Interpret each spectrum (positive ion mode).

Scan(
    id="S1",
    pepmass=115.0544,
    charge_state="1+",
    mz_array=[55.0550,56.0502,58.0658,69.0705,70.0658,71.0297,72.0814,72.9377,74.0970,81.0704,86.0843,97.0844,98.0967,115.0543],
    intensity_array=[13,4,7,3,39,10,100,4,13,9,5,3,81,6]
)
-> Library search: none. Formula: undetermined. Elutes at 208 s.

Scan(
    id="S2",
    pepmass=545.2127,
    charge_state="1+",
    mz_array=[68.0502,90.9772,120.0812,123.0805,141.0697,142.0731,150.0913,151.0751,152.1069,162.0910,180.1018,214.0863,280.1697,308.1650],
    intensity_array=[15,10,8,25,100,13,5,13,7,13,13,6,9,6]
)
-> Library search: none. Candidate ion formulas, none certain: C27H33N2O10+ 0.22. Low-mass fragments fit 162.0910 C10H12NO+, 152.1069 C9H14NO+, 150.0913 C9H12NO+, 141.0697 C11H9+, 123.0805 C8H11O+, 120.0812 C8H10N+. Elutes at 236 s.

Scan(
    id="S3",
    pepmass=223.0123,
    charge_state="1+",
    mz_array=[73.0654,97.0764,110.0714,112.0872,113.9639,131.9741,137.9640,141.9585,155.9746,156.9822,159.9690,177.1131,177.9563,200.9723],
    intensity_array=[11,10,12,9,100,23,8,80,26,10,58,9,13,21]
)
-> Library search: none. Formula: undetermined. Elutes at 481 s.

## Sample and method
Source: Homo sapiens
Instrument: Q Exactive
Material: blood plasma
Study: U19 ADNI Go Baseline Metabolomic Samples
